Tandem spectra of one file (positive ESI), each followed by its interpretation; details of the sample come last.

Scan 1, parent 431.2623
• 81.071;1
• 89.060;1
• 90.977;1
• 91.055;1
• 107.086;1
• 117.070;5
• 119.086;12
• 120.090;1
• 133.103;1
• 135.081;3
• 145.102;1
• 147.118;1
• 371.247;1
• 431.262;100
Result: C20H40NaO8+; most likely C20H40O8 as [M+Na]+. No structure assigned. Another ion of the same compound would help confirm this. RT = 4.0 min.
Peak formulas, by exact mass: m/z 81.071 C6H9+; m/z 89.060 C4H9O2+; m/z 91.055 C7H7+; m/z 107.086 C8H11+; m/z 117.070 C9H9+; m/z 119.086 C9H11+; m/z 135.081 C9H11O+; m/z 145.102 C11H13+; m/z 147.118 C11H15+; m/z 431.262 precursor

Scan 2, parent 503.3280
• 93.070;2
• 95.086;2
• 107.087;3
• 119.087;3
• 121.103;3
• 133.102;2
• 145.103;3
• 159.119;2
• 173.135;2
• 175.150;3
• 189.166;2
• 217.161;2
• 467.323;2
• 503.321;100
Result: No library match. No confident formula. Low-mass fragments fit 133.102 C10H13+, 107.087 C8H11+, 95.086 C7H11+, 93.070 C7H9+. RT = 4.0 min

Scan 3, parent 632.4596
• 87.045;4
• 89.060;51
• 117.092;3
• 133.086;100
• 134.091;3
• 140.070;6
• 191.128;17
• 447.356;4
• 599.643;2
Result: C30H66NO12+; most likely C30H62O12 as [M+NH4]+. No structure assigned. Class: Organooxygen compounds. RT = 4.0 min.
Ranked candidates for C30H62O12 [M+NH4]+: CC(CO)OCC(C)OCC(C)OCC(C)OCC(C)OCC(C)OCC(C)OCC(C)OCCOCCOCCO (in silico) 0.10; none of these 0.90
Peak formulas, by exact mass: m/z 89.060 C4H9O2+; m/z 133.086 C6H13O3+; m/z 191.128 C9H19O4+

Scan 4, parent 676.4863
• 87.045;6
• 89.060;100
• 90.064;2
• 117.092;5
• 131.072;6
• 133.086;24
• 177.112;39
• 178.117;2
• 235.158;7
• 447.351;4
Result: [M+NH4]+ of C32H66O13; best candidate, uncertain: CCCCCCCCOCCOCCOCCOCCOCCOCCOCCOCCOCCOCCOCCOCCO. Class: Organooxygen compounds. RT = 4.0 min.
Ranked candidates for C32H66O13 [M+NH4]+: CCCCCCCCOCCOCCOCCOCCOCCOCCOCCOCCOCCOCCOCCOCCO 0.68; none of these 0.32
Peak formulas, by exact mass: m/z 87.045 C4H7O2+; m/z 89.060 C4H9O2+; m/z 117.092 C6H13O2+; m/z 133.086 C6H13O3+; m/z 177.112 C8H17O4+

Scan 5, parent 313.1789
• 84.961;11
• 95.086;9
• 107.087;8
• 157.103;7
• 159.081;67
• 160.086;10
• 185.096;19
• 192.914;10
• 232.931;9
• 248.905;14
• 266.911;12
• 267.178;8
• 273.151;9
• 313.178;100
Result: Tentative composition C20H25O3+. RT = 4.0 min.
Peak formulas, by exact mass: m/z 95.086 C7H11+; m/z 107.087 C8H11+; m/z 159.081 C11H11O+; m/z 185.096 C13H13O+; m/z 273.151 C17H21O3+ (loss of C3H4); m/z 313.178 precursor

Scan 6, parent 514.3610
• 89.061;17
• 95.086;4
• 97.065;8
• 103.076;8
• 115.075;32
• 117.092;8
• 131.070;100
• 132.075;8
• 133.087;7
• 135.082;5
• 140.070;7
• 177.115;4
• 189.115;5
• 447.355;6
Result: Tentative composition C24H52NO10+. RT = 4.0 min.
Ranked candidates for C24H48O10 [M+NH4]+: CCCCCCOCCOCCOCCOCCOCCOCCOCCOCCC(=O)OC 0.31; C=COCCOCCOCCOCCOCCOCCOCCOCCOCCOCCCC 0.10; CCCCCCOCCOCCOCCOCCOCCOCCOCCOCCOC(C)=O 0.03; none of these 0.56
Peak formulas, by exact mass: m/z 89.061 C4H9O2+; m/z 95.086 C7H11+; m/z 97.065 C6H9O+; m/z 103.076 C5H11O2+; m/z 115.075 C6H11O2+; m/z 117.092 C6H13O2+; m/z 131.070 C6H11O3+; m/z 135.082 C9H11O+

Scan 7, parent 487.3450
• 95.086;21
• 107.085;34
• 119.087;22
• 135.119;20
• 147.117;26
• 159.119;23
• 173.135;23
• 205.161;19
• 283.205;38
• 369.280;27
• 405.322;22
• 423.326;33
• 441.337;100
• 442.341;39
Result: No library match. No confident formula. Mass differences fit CH2O2 to 441.337. Low-mass fragments fit 147.117 C11H15+, 107.085 C8H11+, 95.086 C7H11+. RT = 4.0 min

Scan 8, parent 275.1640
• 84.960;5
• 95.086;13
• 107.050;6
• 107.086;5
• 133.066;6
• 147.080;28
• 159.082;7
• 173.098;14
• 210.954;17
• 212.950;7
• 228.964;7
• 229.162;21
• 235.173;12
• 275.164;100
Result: Tentative composition C17H23O3+. RT = 4.0 min

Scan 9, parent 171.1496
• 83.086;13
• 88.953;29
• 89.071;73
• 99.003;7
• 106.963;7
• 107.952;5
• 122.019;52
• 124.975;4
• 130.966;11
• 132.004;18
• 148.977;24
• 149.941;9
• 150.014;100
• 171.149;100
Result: Tentative composition C9H19N2O+. The call may need more than this one scan. Some main peaks are unassigned, so the spectrum may be mixed. RT = 4.0 min

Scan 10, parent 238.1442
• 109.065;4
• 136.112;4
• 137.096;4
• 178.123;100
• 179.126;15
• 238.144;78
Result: C13H20NO3+; most likely C13H19NO3 as [M+H]+. No structure assigned. RT = 4.0 min.
Peak formulas, by exact mass: m/z 136.112 C9H14N+; m/z 178.123 C11H16NO+ (loss of C2H4O2); m/z 238.144 precursor

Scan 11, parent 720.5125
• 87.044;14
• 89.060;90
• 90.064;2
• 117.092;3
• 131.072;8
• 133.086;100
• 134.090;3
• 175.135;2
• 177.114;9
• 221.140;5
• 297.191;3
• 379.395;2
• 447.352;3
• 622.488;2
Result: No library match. No confident formula. Low-mass fragments fit 89.060 C4H9O2+, 87.044 C4H7O2+. RT = 4.0 min

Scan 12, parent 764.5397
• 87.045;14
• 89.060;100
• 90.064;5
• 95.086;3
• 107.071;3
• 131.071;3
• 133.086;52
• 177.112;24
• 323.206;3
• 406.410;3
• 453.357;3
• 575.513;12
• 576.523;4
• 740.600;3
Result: Tentative composition C36H78NO15+. Class: Organooxygen compounds. RT = 4.0 min.
Ranked candidates for C36H74O15 [M+NH4]+: CCCCCCCCOCCOCCOCCOCCOCCOCCOCCOCCOCCOCCOCCOCCOCCOCCO 0.43; none of these 0.57
Peak formulas, by exact mass: m/z 87.045 C4H7O2+; m/z 89.060 C4H9O2+; m/z 133.086 C6H13O3+; m/z 177.112 C8H17O4+

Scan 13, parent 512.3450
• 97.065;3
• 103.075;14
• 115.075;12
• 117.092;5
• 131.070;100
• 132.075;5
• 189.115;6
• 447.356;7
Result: Tentative composition C24H50NO10+. RT = 4.1 min.
Peak formulas, by exact mass: m/z 103.075 C5H11O2+; m/z 115.075 C6H11O2+; m/z 131.070 C6H11O3+

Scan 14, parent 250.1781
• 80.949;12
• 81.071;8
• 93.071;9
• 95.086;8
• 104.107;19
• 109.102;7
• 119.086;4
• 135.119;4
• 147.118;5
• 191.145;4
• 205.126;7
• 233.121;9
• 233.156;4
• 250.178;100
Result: The ion is C13H25NNaO2+. Another ion of the same compound would help confirm this. RT = 4.1 min

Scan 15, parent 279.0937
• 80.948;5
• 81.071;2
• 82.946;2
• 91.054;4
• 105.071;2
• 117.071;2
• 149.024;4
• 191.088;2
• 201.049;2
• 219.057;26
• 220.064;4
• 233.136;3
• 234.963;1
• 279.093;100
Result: Tentative composition C18H16OP+. RT = 4.1 min

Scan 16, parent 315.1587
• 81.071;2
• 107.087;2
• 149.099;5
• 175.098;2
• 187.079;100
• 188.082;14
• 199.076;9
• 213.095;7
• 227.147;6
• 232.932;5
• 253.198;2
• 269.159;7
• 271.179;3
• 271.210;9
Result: Tentative composition C19H23O4+. Some main peaks are unassigned, so the spectrum may be mixed. RT = 4.1 min

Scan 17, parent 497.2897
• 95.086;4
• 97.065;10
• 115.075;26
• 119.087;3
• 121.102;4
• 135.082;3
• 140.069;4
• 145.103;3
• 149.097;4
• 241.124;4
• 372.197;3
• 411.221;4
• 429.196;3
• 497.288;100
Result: Tentative composition C30H41O6+. This scan alone may not settle the call. RT = 4.1 min.
Peak formulas, by exact mass: m/z 95.086 C7H11+; m/z 97.065 C6H9O+; m/z 115.075 C6H11O2+; m/z 121.102 C9H13+; m/z 135.082 C9H11O+; m/z 149.097 C10H13O+; m/z 241.124 C16H17O2+; m/z 497.288 precursor

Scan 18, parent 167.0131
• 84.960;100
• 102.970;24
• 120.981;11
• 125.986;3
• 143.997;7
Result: Likely inorganic or metal-containing ion. RT = 4.1 min

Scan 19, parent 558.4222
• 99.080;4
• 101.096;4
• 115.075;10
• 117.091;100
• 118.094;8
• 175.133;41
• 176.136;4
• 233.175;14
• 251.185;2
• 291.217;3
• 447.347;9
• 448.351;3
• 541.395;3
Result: [M+NH4]+ of C27H56O10; best candidate, uncertain: PPG (9), CC(O)COC(C)COC(C)COC(C)COC(C)COC(C)COC(C)COC(C)COC(C)CO. Class: Organooxygen compounds. RT = 4.1 min.
Ranked candidates for C27H56O10 [M+NH4]+: PPG (9), CC(O)COC(C)COC(C)COC(C)COC(C)COC(C)COC(C)COC(C)COC(C)CO 0.67; none of these 0.33
Peak formulas, by exact mass: m/z 99.080 C6H11O+; m/z 101.096 C6H13O+; m/z 115.075 C6H11O2+; m/z 117.091 C6H13O2+; m/z 175.133 C9H19O3+; m/z 233.175 C12H25O4+

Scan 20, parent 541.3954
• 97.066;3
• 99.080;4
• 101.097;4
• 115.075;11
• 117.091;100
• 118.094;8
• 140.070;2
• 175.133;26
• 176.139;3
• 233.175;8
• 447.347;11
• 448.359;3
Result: [M+H]+ of C27H56O10; best candidate, uncertain: PPG (9), CC(O)COC(C)COC(C)COC(C)COC(C)COC(C)COC(C)COC(C)COC(C)CO. Class: Organooxygen compounds. RT = 4.2 min.
Ranked candidates for C27H56O10 [M+H]+: PPG (9), CC(O)COC(C)COC(C)COC(C)COC(C)COC(C)COC(C)COC(C)COC(C)CO 0.67; none of these 0.33
Peak formulas, by exact mass: m/z 99.080 C6H11O+; m/z 101.097 C6H13O+; m/z 115.075 C6H11O2+; m/z 117.091 C6H13O2+; m/z 175.133 C9H19O3+; m/z 233.175 C12H25O4+

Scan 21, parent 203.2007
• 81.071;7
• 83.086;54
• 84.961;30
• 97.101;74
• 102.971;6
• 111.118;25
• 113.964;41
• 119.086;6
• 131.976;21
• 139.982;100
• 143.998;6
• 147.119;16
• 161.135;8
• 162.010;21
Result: C12H27O2+; most likely C12H26O2 as [M+H]+. No structure assigned. Some main peaks are unassigned, so the spectrum may be mixed. RT = 4.2 min

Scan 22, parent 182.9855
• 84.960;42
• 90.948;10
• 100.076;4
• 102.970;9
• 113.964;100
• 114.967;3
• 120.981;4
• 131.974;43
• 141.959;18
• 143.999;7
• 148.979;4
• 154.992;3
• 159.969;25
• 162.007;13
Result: Likely inorganic or metal-containing ion. RT = 4.2 min

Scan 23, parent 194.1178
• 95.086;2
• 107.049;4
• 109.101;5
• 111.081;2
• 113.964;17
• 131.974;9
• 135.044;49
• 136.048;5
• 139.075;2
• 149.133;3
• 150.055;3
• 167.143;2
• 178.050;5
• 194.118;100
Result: Tentative composition C11H16NO2+. RT = 4.2 min.
Peak formulas, by exact mass: m/z 107.049 C7H7O+ (loss of C4H9NO); m/z 109.101 C8H13+ (loss of C3H3NO2); m/z 111.081 C7H11O+ (loss of C4H5NO); m/z 135.044 C8H7O2+ (loss of C3H9N); m/z 150.055 C8H8NO2+ (loss of C3H8); m/z 194.118 precursor

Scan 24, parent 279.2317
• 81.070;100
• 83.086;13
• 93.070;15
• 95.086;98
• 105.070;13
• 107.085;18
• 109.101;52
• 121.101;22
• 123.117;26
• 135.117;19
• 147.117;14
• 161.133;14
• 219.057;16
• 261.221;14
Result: Likely the lipid FA 18:3 (C18H30O2, [M+H]+). RT = 4.2 min.
Peak formulas, by exact mass: m/z 81.070 C6H9+; m/z 83.086 C6H11+; m/z 93.070 C7H9+; m/z 95.086 C7H11+; m/z 105.070 C8H9+; m/z 107.085 C8H11+; m/z 109.101 C8H13+; m/z 121.101 C9H13+; m/z 123.117 C9H15+; m/z 135.117 C10H15+; m/z 147.117 C11H15+; m/z 161.133 C12H17+; m/z 261.221 C18H29O+ (loss of H2O)

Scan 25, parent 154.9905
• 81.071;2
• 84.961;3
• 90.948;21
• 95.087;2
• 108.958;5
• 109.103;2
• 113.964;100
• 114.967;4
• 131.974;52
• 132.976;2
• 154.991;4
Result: Likely iron adduct ion: FeC4H7N2O+. RT = 4.2 min

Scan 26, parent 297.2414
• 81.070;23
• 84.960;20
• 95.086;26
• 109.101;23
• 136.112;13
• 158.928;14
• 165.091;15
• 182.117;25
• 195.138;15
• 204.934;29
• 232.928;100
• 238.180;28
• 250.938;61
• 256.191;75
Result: The ion is C18H33O3+. This scan alone may not settle the call. Some main peaks are unassigned, so the spectrum may be mixed. RT = 4.2 min

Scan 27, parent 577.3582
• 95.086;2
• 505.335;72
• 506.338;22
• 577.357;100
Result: Tentative composition C27H54NaO11+. This scan alone may not settle the call. RT = 4.2 min.
Ranked candidates for C27H54O11 [M+Na]+: CCCCCCCCOCCOCCOCCOCCOCCOCCOCCOCCOCCC(=O)O 0.32; none of these 0.68

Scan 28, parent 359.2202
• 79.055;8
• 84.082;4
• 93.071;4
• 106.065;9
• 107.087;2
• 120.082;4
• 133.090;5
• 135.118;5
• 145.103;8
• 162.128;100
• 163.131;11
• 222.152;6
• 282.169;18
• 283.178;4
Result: The ion is C20H32NaO4+. Another ion of the same compound would help confirm this. Some main peaks are unassigned, so the spectrum may be mixed. RT = 4.2 min

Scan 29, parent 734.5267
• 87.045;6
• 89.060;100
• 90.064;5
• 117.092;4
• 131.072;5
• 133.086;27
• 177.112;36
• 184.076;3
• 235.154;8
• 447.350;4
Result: C35H76NO14+; most likely C35H72O14 as [M+NH4]+. No structure assigned. RT = 4.2 min.
Ranked candidates for C35H72O14 [M+NH4]+: CC(CO)OCC(C)OCC(C)OCC(C)OCC(C)OCC(C)OCC(C)OCC(C)OCC(C)OCCOCCOCCOCCO (in silico) 0.14; CCCCCCCCCOCCOCCOCCOCCOCCOCCOCCOCCOCCOCCOCCOCCOCCO 0.05; none of these 0.81
Peak formulas, by exact mass: m/z 87.045 C4H7O2+; m/z 89.060 C4H9O2+; m/z 117.092 C6H13O2+; m/z 133.086 C6H13O3+; m/z 177.112 C8H17O4+; m/z 235.154 C11H23O5+

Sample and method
Organism or sample type: Zea mays
Instrument: Q-Exactive
Preparation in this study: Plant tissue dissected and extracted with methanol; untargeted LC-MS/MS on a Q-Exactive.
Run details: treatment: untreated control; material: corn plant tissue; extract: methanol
Project: Corn-Bacillus Interaction V
MassIVE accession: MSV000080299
